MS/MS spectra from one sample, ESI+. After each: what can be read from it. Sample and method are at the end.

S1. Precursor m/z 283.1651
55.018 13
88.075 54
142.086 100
Best ion formula, uncertain: C14H23N2O4+. Estimated probability 0.74. tR 34.7 min.

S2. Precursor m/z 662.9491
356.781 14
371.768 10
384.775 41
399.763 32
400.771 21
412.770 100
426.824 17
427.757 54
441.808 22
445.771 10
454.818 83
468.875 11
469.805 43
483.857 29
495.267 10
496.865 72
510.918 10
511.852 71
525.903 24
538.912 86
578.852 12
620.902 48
Reads as inorganic or metal-containing ion. Estimated probability 0.80. tR 34.7 min.

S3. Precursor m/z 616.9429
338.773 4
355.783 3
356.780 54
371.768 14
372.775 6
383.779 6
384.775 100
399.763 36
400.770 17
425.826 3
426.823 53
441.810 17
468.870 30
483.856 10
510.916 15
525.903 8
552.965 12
Reads as inorganic or metal-containing ion. Estimated probability 0.80. tR 34.8 min.

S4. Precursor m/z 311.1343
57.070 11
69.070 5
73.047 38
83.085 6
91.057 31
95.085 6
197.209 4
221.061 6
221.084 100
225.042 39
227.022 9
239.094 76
Reads as siloxane background ion. Estimated probability 0.95. tR 34.8 min.

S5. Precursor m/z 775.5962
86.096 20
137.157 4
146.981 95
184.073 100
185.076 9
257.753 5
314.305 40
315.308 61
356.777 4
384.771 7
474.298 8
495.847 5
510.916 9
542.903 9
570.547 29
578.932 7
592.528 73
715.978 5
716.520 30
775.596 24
Tentatively the lipid PC 34:2 (C42H80NO8P, [M+NH4]+). Estimated probability 0.61. tR 34.8 min.

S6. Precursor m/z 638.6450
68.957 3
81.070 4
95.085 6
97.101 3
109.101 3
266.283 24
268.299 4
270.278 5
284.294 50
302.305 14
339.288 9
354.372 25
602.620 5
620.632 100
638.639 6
Likely the lipid Cer 41:0;O2 (C41H83NO3, [M+H]+). Estimated probability 0.82. tR 34.8 min.

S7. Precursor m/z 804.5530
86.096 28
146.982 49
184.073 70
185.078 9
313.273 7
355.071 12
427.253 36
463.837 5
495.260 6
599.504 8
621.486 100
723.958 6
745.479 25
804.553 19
Best ion formula, uncertain: C44H80NNaO8P+. Class: Glycerophospholipids. Estimated probability 0.62. tR 34.8 min.

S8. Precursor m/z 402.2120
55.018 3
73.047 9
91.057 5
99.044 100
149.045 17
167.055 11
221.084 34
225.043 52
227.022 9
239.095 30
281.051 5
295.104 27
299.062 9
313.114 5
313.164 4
Reads as siloxane background ion. Estimated probability 0.95. tR 34.9 min.

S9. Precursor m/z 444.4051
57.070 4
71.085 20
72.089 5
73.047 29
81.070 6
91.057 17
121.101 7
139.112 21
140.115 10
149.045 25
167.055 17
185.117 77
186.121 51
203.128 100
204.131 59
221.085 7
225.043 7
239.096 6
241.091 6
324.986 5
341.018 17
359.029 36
C26H54NO4+; most likely C26H50O4 as [M+NH4]+. No structure assigned. Some main peaks are unassigned, so the spectrum may be mixed. tR 34.9 min.

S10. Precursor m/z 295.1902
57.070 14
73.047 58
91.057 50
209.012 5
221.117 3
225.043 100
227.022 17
Reads as siloxane background ion. Estimated probability 0.95. tR 34.9 min.

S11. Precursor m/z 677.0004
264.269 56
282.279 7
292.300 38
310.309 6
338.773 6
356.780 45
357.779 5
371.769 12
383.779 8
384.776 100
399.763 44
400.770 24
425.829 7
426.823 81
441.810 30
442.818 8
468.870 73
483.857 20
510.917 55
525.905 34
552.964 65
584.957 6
Reads as inorganic or metal-containing ion. Estimated probability 0.80. tR 35.0 min.

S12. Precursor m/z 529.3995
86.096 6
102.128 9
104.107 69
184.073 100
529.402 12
Fragments with one fitting formula: 104.107 C5H14NO+, 102.128 C6H16N+, 86.096 C5H12N+. Possible markers: 104.107 (choline). tR 35.0 min.

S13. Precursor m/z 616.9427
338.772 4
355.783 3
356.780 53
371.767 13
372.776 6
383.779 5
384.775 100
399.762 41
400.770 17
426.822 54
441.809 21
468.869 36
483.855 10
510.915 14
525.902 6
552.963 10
Reads as inorganic or metal-containing ion. Estimated probability 0.80. tR 35.0 min.

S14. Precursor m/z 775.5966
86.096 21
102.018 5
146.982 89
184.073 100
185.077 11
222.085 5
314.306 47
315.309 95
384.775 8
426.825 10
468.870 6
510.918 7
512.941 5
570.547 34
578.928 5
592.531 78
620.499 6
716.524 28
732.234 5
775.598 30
Tentatively the lipid PC 34:2 (C42H80NO8P, [M+NH4]+). tR 35.0 min.

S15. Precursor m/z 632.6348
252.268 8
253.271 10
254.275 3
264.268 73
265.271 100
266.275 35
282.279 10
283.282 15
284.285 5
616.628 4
The ion is C42H82NO2+. This scan alone may not settle the call. Some main peaks are unassigned, so the spectrum may be mixed. tR 35.1 min.

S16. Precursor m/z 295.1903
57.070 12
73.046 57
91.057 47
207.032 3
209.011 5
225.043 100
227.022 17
Reads as siloxane background ion. Estimated probability 0.95. tR 35.1 min.

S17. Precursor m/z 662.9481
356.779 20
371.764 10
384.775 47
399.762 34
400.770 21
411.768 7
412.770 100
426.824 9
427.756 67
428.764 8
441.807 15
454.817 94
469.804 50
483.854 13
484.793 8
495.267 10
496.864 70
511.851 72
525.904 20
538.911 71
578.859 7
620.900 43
Reads as inorganic or metal-containing ion. Estimated probability 0.80. tR 35.2 min.

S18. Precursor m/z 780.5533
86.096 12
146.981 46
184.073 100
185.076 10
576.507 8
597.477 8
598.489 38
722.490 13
Best ion formula, uncertain: C42H80NNaO8P+. Estimated probability 0.62. tR 35.2 min.

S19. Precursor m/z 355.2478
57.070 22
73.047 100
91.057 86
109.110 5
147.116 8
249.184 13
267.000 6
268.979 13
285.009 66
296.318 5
Reads as siloxane background ion. Estimated probability 0.95. tR 35.2 min.

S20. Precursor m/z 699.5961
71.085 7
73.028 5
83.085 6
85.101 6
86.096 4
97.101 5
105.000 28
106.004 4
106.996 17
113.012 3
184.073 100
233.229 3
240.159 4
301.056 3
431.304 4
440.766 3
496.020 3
Fragments with one fitting formula: 85.101 C6H13+, 83.085 C6H11+, 71.085 C5H11+. tR 35.2 min.

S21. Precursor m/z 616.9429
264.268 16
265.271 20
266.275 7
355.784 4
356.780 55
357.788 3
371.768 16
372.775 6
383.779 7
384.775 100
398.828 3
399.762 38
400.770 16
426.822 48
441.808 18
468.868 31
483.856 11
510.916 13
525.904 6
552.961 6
Reads as inorganic or metal-containing ion. Estimated probability 0.80. tR 35.2 min.

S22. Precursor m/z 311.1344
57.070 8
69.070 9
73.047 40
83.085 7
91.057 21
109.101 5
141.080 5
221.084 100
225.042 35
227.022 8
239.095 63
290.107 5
Reads as siloxane background ion. Estimated probability 0.95. tR 35.2 min.

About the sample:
Organism or sample type: Homo sapiens
Acquired on: Orbitrap Eclipse
Study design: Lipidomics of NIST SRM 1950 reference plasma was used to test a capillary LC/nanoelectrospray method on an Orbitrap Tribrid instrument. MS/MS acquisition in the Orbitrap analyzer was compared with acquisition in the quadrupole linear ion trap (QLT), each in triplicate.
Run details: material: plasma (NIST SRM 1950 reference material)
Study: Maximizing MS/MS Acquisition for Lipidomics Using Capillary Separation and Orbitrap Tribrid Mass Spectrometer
